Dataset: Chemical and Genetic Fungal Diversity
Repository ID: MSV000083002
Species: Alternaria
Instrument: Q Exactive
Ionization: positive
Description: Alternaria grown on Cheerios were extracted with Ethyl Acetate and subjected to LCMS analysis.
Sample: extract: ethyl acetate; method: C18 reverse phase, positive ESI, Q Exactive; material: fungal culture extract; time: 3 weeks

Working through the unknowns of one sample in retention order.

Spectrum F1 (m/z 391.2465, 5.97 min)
391.246:39[precursor] 373.237:8[C23H33O4+ (loss of H2O)] 336.003:8 201.163:14[C15H21+] 167.034:13[C8H7O4+] 149.023:100[C8H5O3+] 123.044:7[C7H7O2+] 81.070:7[C6H9+] 71.085:15[C5H11+] 57.070:10[C4H9+]
Which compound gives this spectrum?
Composition C23H35O5+; not identified further. This scan alone may not settle the call. Confidence 0.96.

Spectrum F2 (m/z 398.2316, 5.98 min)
398.231:75[precursor] 370.237:69[C23H32NO3+ (loss of CO)] 229.195:100[C17H25+] 227.179:38[C17H23+] 210.112:77[C11H16NO3+] 188.055:83 173.132:39[C13H17+] 152.034:69[C7H6NO3+] 102.055:31[C4H8NO2+] 84.044:41[C4H6NO+]
Annotation?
Likely formula C24H31NO4 ([M+H]+, ion C24H32NO4+). Likely class: Pyrrolines. Confidence 0.89.
Structure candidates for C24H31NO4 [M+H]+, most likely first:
- Altercrasin E, CC=CC1C=C2C=CC3CC(C)CCC3C2(C)C(=O)C12C(=O)NC(C(C)O)C2=O, p=15%
- CC=CC=CC1C=CC2CC(C)C=CC2C1(C)C(O)=C1C(=O)NC(C(C)O)C1=O (in silico), p=10%
- other, p=75%

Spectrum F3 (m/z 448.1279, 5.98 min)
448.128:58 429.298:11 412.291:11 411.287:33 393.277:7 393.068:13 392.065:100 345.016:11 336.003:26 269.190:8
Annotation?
Reads as metal adduct ion. Confidence 0.50.

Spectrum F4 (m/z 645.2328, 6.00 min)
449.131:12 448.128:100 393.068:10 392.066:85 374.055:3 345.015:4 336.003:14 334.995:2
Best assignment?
Best ion formula, uncertain: C33H39O13+. What was isolated is the M+2 isotope of that ion.

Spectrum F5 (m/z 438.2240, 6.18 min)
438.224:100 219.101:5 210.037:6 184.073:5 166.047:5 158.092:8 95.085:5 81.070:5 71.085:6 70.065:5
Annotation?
By mass alone: 158.092 C6H12N3O2+, 95.085 C7H11+, 81.070 C6H9+, 71.085 C5H11+, 70.065 C4H8N+.

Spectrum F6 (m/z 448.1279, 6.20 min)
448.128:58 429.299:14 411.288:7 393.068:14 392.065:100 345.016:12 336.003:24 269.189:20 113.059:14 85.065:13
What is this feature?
Reads as metal adduct ion. Confidence 0.50.

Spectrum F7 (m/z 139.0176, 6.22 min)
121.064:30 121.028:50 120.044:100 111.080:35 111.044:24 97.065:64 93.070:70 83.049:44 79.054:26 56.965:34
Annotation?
Reads as calcium adduct ion (CaC4H7N2O+). This scan alone may not settle the call. Confidence 0.77.

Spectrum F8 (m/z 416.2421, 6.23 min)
416.241:86[precursor] 398.229:100 370.237:67[C23H32NO3+ (loss of CH2O2)] 188.055:73[C7H10NO5+] 173.132:62[C13H17+] 152.070:55[C8H10NO2+] 152.034:39[C7H6NO3+] 120.065:43[C4H10NO3+] 119.085:70[C9H11+] 102.055:50[C4H8NO2+]
Identity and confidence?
Likely formula C24H33NO5 ([M+H]+, ion C24H34NO5+). Confidence 0.76.

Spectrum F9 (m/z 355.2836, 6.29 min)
271.205:100[C19H27O+ (loss of C2H12O3)] 263.236:31[C18H31O+ (loss of C3H8O3)] 253.195:62[C19H25+] 245.226:25[C18H29+] 157.101:22[C12H13+] 121.101:28 109.101:30[C8H13+] 95.085:37[C7H11+] 81.070:35[C6H9+] 67.054:20[C5H7+]
Best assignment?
Likely formula C21H38O4 ([M+H]+, ion C21H39O4+). Confidence 0.96.

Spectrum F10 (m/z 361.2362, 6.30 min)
361.237:76[precursor] 343.226:62[C22H31O3+ (loss of H2O)] 311.199:57[C21H27O2+ (loss of CH6O2)] 298.309:85 189.163:69[C14H21+] 187.148:48[C14H19+] 123.044:52[C7H7O2+] 109.101:61[C8H13+] 95.049:40[C6H7O+] 60.045:100
What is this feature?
Composition C22H33O4+; not identified further. Likely class: Prenol lipids. Confidence 1.00.

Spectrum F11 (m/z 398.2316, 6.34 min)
398.230:56[precursor] 370.237:31[C23H32NO3+ (loss of CO)] 229.195:54[C17H25+] 201.163:21[C15H21+] 188.055:100 173.132:39[C13H17+] 170.044:41[C7H8NO4+] 152.034:48[C7H6NO3+] 102.055:32[C4H8NO2+] 84.044:30[C4H6NO+]
Best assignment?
Likely formula C24H31NO4 ([M+H]+, ion C24H32NO4+). Likely class: Pyrrolines. Confidence 0.92.
Structure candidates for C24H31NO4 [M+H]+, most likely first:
- Altercrasin E, CC=CC1C=C2C=CC3CC(C)CCC3C2(C)C(=O)C12C(=O)NC(C(C)O)C2=O, p=15%
- CC=CC=CC1C=CC2CC(C)C=CC2C1(C)C(O)=C1C(=O)NC(C(C)O)C1=O (in silico), p=10%
- other, p=75%

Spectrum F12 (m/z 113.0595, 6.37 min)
113.059:100[precursor] 97.065:2 96.081:5 79.054:5 70.065:2 70.029:3 69.070:4[C5H9+ (loss of CO2)] 69.033:65[C4H5O+ (loss of C2H4O)] 68.049:2 67.054:2
What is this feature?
Tentatively (Hydroxyethyl)methacrylate, C=C(C)C(=O)OCCO (C6H10O3, [M+H-H2O]+). Confidence 0.67.
Structure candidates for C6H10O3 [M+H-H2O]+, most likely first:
- (Hydroxyethyl)methacrylate, C=C(C)C(=O)OCCO, p=67%
- other, p=33%

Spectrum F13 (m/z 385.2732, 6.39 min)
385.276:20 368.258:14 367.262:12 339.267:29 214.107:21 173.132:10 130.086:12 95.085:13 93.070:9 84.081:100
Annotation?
Neutral losses: H2O to 367.262, CH2O2 to 339.267. By mass alone: 173.132 C13H17+, 130.086 C6H12NO2+, 95.085 C7H11+, 93.070 C7H9+, 84.081 C5H10N+.

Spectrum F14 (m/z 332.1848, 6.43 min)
332.185:100[precursor] 304.190:39[C18H26NO3+ (loss of CO)] 189.059:24 188.055:84 170.044:30[C7H8NO4+] 163.148:61[C12H19+] 152.034:39[C7H6NO3+] 109.101:18[C8H13+] 102.055:21[C4H8NO2+] 74.060:32[C3H8NO+]
Which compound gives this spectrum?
Composition C19H26NO4+; not identified further. Confidence 1.00.

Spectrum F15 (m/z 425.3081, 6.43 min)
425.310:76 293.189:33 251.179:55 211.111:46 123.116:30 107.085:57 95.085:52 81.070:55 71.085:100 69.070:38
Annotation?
By mass alone: 123.116 C9H15+, 107.085 C8H11+, 95.085 C7H11+, 81.070 C6H9+, 71.085 C5H11+, 69.070 C5H9+. Formula candidates: C25H45O3S+ (score 0.15, explains 81%).
